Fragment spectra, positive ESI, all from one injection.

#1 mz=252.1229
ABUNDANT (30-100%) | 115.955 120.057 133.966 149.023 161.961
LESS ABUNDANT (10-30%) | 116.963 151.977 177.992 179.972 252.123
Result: Tentative composition C13H18NO4+. Much of the strong signal is not assigned to this ion. Observed at 101 s.

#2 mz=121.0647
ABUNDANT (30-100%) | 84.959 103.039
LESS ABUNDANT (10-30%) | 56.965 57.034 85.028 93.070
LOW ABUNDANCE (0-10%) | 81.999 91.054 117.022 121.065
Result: Tentative composition C8H9O+. Possibly formed in the source. Much of the strong signal is not assigned to this ion. Observed at 94 s.

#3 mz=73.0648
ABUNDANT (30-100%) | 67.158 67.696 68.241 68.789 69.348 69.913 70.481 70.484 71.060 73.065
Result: Tentative composition C4H9O+. Possibly formed in the source. Observed at 88 s.

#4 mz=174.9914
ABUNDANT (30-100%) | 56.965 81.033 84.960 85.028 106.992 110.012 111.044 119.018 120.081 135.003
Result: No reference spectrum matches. Formula: undetermined. Observed at 96 s.

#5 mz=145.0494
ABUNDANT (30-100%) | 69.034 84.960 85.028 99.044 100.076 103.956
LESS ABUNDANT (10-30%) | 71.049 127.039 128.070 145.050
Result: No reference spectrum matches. Formula: undetermined. Losses from the precursor: H2O to 127.039, CH2O2 to 99.044, C2H4O2 to 85.028, C2H2O3 to 71.049. Low-mass fragments fit 127.039 C6H7O3+, 85.028 C4H5O2+, 69.034 C4H5O+. Observed at 100 s.

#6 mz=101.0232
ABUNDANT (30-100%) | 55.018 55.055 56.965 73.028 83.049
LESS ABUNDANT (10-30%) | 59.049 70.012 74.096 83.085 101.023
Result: C4H5O3+; most likely C4H4O3 as [M+H]+. No structure assigned. Observed at 105 s.

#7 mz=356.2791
ABUNDANT (30-100%) | 161.096 [C11H13O+] 176.120 [C12H16O+•] 177.091 [C11H13O2+] 249.184
LESS ABUNDANT (10-30%) | 118.077 [C9H10+•]
LOW ABUNDANCE (0-10%) | 69.033 160.124 162.099 175.112 250.188
Result: [M+NH4]+ of C20H34O4; best candidate, uncertain: 1,4-bis(2-tert-butylperoxypropan-2-yl)benzene, CC(C)(C)OOC(C)(C)c1ccc(C(C)(C)OOC(C)(C)C)cc1. Observed at 94 s.
Possible structures for C20H34O4 [M+NH4]+ (probability): 1,4-bis(2-tert-butylperoxypropan-2-yl)benzene, CC(C)(C)OOC(C)(C)c1ccc(C(C)(C)OOC(C)(C)C)cc1, p=0.57; not listed, p=0.43

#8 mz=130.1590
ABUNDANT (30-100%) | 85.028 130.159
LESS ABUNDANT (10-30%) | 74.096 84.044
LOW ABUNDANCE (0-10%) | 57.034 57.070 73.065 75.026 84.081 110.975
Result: Tentative composition C8H20N+. Observed at 99 s.

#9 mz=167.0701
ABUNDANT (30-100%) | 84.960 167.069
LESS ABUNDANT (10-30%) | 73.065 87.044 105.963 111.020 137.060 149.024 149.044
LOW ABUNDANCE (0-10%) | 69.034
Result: C9H11O3+; most likely C9H10O3 as [M+H]+. No structure assigned. Much of the strong signal is not assigned to this ion. Observed at 94 s.

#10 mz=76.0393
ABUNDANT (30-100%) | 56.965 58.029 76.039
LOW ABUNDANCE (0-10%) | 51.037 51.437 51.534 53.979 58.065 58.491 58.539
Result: Ion formula C2H6NO2+; adduct and structure open. Observed at 87 s.

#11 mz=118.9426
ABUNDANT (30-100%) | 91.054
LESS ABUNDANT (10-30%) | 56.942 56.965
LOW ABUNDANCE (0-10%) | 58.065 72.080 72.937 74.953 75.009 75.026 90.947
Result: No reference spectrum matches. Formula: undetermined. Observed at 95 s.

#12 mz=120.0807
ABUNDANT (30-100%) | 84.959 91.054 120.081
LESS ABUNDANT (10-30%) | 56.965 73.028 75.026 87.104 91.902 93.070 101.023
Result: Ion formula C8H10N+; adduct and structure open. Observed at 105 s.

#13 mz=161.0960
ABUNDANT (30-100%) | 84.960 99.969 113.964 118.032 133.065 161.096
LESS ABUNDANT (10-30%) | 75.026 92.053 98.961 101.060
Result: Ion formula C11H13O+; adduct and structure open. Another ion of the same compound would help confirm this. Much of the strong signal is not assigned to this ion. Observed at 97 s.

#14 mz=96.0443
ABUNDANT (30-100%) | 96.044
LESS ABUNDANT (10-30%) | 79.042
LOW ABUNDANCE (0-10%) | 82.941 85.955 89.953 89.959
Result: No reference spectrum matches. Candidate ion formulas, none certain: C5H6NO+ 0.36. Observed at 103 s.

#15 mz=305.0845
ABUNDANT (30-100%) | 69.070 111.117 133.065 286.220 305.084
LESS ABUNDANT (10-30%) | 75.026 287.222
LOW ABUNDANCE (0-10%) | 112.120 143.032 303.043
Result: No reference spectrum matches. Formula: undetermined. Low-mass fragments fit 69.070 C5H9+. Observed at 91 s.

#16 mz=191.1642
ABUNDANT (30-100%) | 59.049 [C3H7O+]
LESS ABUNDANT (10-30%) | 57.070 [C4H9+] 105.963 114.970 174.055
LOW ABUNDANCE (0-10%) | 59.940 100.886 115.956 125.964 145.977
Result: C10H23O3+; most likely C10H22O3 as [M+H]+. No structure assigned. A better scan would help confirm this. Observed at 88 s.
Possible structures for C10H22O3 [M+H]+ (probability): 1-(1-butoxypropan-2-yloxy)propan-2-ol, CCCCOCC(C)OCC(C)O, p=0.07; 3-(3-butoxypropoxy)propan-1-ol, CCCCOCCCOCCCO (in silico), p=0.06; not listed, p=0.87

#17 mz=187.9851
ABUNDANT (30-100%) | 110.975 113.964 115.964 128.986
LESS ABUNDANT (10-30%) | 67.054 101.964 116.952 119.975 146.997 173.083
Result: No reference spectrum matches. Formula: undetermined. Observed at 99 s.

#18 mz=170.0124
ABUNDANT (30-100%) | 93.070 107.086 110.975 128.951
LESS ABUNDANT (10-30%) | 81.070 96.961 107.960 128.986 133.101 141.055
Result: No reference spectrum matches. Formula: undetermined. Observed at 96 s.

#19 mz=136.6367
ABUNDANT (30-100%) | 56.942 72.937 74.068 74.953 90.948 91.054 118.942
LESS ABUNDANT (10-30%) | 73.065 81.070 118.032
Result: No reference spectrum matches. Formula: undetermined. Observed at 98 s.

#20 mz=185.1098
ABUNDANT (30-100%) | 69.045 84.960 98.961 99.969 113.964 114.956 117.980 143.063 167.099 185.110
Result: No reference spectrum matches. Formula: undetermined. Losses from the precursor: H2O to 167.099, C3H6 to 143.063. Low-mass fragments fit 69.045 C3H5N2+. Observed at 102 s.

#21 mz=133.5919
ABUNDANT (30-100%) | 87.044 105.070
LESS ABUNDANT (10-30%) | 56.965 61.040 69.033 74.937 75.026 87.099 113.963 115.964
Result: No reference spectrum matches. Formula: undetermined. Observed at 98 s.

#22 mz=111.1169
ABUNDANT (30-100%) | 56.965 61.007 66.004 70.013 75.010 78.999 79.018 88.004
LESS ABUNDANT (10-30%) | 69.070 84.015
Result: Tentative composition C8H15+. Another ion of the same compound would help confirm this. Much of the strong signal is not assigned to this ion. Observed at 86 s.

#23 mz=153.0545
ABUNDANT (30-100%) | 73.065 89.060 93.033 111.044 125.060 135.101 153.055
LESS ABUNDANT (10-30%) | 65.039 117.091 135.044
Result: Ion formula C8H9O3+; adduct and structure open. Observed at 106 s.

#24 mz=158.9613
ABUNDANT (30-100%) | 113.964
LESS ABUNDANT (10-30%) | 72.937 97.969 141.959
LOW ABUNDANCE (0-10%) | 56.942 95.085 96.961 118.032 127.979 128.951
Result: Reads as inorganic or metal-containing ion. Observed at 95 s.

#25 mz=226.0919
ABUNDANT (30-100%) | 69.034 [C4H5O+] 71.013 [C3H3O2+] 85.028 [C4H5O2+] 97.028 [C5H5O2+] 113.023 [C5H5O3+] 113.964 145.049 [C6H9O4+ (CH7NO3 lost)] 167.070
LESS ABUNDANT (10-30%) | 99.044 [C5H7O2+] 99.969
Result: C7H16NO7+; most likely C7H12O7 as [M+NH4]+. No structure assigned. Observed at 97 s.

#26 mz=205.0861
ABUNDANT (30-100%) | 149.023 [C8H5O3+ (C4H8 lost)]
LESS ABUNDANT (10-30%) | 57.070 [C4H9+] 96.961 145.930 163.940
LOW ABUNDANCE (0-10%) | 97.028 [C5H5O2+] 98.975 126.054 128.951 135.946
Result: Tentatively Monobutyl phthalate, CCCCOC(=O)c1ccccc1C(=O)O or a related isomer (C12H14O4, [M+H-H2O]+). Observed at 86 s.
Possible structures for C12H14O4 [M+H-H2O]+ (probability): Monobutyl phthalate, CCCCOC(=O)c1ccccc1C(=O)O, p=0.26; not listed, p=0.74

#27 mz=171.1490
ABUNDANT (30-100%) | 72.044 [C3H6NO+ (C6H13N lost)] 89.071 [C3H9N2O+ (C6H10 lost)] 171.149 [C9H19N2O+ precursor]
LESS ABUNDANT (10-30%) | 84.044 [C4H6NO+ (C5H13N lost)] 130.050
LOW ABUNDANCE (0-10%) | 69.070 [C5H9+] 83.086 [C6H11+ (C3H8N2O lost)] 85.028 107.085 [C8H11+ (CH8N2O lost)] 130.966
Result: C9H19N2O+; most likely C9H18N2O as [M+H]+. No structure assigned. Observed at 105 s.

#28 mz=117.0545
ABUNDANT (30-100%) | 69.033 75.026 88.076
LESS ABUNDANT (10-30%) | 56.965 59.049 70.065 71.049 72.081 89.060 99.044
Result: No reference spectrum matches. Formula: undetermined. Losses from the precursor: H2O to 99.044, CO to 89.060, CH2O2 to 71.049. Low-mass fragments fit 89.060 C4H9O2+, 59.049 C3H7O+. Commonly read as 89.060 (polyethylene glycol unit), though other structures fit. Observed at 95 s.

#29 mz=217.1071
ABUNDANT (30-100%) | 111.044 [C6H7O2+] 155.070 [C8H11O3+ (C2H6O2 lost)] 173.081 [C8H13O4+ (C2H4O lost)] 217.107 [C10H17O5+ precursor]
LESS ABUNDANT (10-30%) | 69.070 [C5H9+] 83.049 [C5H7O+]
LOW ABUNDANCE (0-10%) | 96.961 101.060 [C5H9O2+] 117.935 128.950
Result: [M+H]+ of C10H16O5; best candidate, uncertain: Lactone G (AA-DEG), O=C1CCCCC(=O)OCCOCCO1. Observed at 90 s.
Possible structures for C10H16O5 [M+H]+ (probability): Lactone G (AA-DEG), O=C1CCCCC(=O)OCCOCCO1, p=0.60; not listed, p=0.40

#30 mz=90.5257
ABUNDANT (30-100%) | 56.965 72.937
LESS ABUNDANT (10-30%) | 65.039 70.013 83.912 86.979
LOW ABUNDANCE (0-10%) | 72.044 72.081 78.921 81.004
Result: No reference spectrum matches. Formula: undetermined. Observed at 89 s.

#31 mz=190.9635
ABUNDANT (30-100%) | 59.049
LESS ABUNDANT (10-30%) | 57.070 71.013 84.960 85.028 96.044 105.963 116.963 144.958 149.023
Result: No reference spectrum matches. Formula: undetermined. Losses from the precursor: CH2O2 to 144.958, C2H2O3 to 116.963. Low-mass fragments fit 71.013 C3H3O2+. Observed at 94 s.

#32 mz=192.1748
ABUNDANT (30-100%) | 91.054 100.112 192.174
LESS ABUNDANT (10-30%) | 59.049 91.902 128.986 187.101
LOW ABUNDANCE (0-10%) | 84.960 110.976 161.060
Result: Tentative composition C13H22N+. Observed at 103 s.

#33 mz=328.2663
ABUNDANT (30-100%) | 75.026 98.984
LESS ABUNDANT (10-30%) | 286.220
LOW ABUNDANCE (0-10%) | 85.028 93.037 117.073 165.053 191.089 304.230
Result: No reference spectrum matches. Formula: undetermined. Losses from the precursor: C3H6 to 286.220. Low-mass fragments fit 85.028 C4H5O2+. Observed at 91 s.

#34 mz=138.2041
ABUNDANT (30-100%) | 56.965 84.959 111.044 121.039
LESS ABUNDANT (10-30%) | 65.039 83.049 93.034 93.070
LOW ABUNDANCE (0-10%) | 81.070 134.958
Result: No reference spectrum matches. Formula: undetermined. Observed at 89 s.

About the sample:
Organisms in the study include: Aspergillaceae sp., Meruliaceae sp.
Instrument: Q Exactive Plus
Study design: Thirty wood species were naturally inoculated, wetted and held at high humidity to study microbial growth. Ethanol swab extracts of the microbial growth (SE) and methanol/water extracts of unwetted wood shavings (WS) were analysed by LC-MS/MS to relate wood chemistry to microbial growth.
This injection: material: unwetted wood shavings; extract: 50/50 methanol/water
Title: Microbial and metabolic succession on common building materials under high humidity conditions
Tags: metabolomics, built environment, wood
